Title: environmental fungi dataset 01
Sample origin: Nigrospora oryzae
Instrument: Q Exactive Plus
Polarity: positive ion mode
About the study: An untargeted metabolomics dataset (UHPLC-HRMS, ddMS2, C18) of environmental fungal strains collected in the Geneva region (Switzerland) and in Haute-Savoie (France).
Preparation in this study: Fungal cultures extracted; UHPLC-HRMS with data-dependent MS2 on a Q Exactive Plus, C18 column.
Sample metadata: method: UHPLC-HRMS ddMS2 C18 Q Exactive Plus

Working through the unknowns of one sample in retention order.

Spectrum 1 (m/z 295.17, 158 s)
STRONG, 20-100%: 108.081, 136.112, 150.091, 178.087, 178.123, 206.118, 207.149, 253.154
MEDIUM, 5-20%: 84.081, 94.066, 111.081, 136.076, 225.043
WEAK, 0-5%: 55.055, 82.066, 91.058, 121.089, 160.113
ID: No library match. No formula scored well. Low-mass fragments fit 136.112 C9H14N+, 111.081 C7H11O+, 108.081 C7H10N+, 94.066 C6H8N+, 84.081 C5H10N+.

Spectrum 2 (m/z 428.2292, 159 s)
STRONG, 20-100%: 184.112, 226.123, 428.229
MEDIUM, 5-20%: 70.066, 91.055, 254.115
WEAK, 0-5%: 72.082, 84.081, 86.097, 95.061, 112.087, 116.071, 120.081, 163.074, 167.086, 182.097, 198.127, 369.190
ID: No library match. No formula scored well. Low-mass fragments fit 116.071 C5H10NO2+, 112.087 C5H10N3+, 91.055 C7H7+, 84.081 C5H10N+.

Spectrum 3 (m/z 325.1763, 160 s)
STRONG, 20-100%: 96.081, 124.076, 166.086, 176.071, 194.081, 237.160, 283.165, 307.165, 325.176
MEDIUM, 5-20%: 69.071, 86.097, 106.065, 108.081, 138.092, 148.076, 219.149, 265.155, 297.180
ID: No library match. No formula scored well. Low-mass fragments fit 148.076 C9H10NO+, 138.092 C8H12NO+, 124.076 C7H10NO+, 108.081 C7H10N+, 106.065 C7H8N+, 96.081 C6H10N+, 86.097 C5H12N+.

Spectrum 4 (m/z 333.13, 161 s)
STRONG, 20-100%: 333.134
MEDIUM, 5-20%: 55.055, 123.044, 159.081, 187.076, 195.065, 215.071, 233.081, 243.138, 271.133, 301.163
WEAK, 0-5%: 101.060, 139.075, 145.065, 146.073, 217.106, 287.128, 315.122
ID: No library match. No formula scored well. Low-mass fragments fit 145.065 C10H9O+, 123.044 C7H7O2+, 101.060 C5H9O2+.

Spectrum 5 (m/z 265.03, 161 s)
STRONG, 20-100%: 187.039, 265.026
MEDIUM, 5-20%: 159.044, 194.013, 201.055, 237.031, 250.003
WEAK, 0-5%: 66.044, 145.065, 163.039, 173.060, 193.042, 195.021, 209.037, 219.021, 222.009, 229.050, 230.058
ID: Probably not a sample metabolite as such: calcium adduct ion, CaC12H14O2Cl+.

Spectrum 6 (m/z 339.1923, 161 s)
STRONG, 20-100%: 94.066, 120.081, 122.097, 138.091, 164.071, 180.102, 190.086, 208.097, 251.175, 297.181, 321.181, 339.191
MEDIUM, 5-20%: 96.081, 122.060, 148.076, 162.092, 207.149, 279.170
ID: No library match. No formula scored well. Low-mass fragments fit 138.091 C8H12NO+, 122.097 C8H12N+, 122.060 C7H8NO+, 120.081 C8H10N+, 96.081 C6H10N+, 94.066 C6H8N+.

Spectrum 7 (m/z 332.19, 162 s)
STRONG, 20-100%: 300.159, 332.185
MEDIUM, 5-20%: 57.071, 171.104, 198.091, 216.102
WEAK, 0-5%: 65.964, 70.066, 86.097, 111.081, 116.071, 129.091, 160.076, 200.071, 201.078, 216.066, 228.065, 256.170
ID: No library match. No formula scored well. Low-mass fragments fit 111.081 C7H11O+, 70.066 C4H8N+.

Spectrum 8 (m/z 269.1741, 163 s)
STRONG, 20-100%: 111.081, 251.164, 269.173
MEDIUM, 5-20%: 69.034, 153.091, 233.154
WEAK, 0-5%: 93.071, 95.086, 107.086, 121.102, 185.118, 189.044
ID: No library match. No formula scored well. Low-mass fragments fit 111.081 C7H11O+.

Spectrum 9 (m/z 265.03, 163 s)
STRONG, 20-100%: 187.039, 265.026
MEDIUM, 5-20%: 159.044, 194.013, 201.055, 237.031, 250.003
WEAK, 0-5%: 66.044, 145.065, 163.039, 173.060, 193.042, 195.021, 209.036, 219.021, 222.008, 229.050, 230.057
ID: Probably not a sample metabolite as such: calcium adduct ion, CaC12H14O2Cl+.

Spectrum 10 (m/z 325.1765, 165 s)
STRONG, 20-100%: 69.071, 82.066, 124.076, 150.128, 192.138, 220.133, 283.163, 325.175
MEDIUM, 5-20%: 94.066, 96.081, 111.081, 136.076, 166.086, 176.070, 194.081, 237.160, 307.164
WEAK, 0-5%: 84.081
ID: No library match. No formula scored well. Low-mass fragments fit 150.128 C10H16N+, 124.076 C7H10NO+, 111.081 C7H11O+, 96.081 C6H10N+, 94.066 C6H8N+.

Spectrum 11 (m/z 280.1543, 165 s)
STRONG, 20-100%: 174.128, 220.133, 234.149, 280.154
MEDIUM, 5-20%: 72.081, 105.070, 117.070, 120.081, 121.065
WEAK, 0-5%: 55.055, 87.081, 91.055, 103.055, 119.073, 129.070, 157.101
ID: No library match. No formula scored well. Low-mass fragments fit 121.065 C8H9O+, 120.081 C8H10N+, 117.070 C9H9+, 105.070 C8H9+.

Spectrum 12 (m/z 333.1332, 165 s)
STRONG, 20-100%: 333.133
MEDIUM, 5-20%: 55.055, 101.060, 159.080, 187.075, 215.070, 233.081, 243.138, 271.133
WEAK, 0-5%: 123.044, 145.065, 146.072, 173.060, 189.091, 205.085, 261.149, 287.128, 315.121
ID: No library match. No formula scored well. Low-mass fragments fit 159.080 C11H11O+, 145.065 C10H9O+, 123.044 C7H7O2+, 101.060 C5H9O2+.

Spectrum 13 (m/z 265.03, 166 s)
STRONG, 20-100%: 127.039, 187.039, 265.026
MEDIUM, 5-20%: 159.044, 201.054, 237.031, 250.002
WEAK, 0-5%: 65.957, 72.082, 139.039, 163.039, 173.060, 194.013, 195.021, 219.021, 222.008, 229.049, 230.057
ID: Probably not a sample metabolite as such: calcium adduct ion, CaC12H14O2Cl+.

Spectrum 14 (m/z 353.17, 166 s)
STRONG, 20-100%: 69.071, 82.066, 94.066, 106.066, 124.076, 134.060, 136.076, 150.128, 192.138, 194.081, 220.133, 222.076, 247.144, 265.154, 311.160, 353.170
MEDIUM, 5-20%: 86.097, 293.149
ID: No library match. No formula scored well. Low-mass fragments fit 150.128 C10H16N+, 136.076 C8H10NO+, 134.060 C8H8NO+, 124.076 C7H10NO+, 106.066 C7H8N+, 94.066 C6H8N+, 86.097 C5H12N+, 82.066 C5H8N+.

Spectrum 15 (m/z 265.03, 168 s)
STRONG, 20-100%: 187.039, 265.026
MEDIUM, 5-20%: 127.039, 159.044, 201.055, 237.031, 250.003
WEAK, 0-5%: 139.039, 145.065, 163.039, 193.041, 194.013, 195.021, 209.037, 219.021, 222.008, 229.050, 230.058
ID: Probably not a sample metabolite as such: calcium adduct ion, CaC12H14O2Cl+.
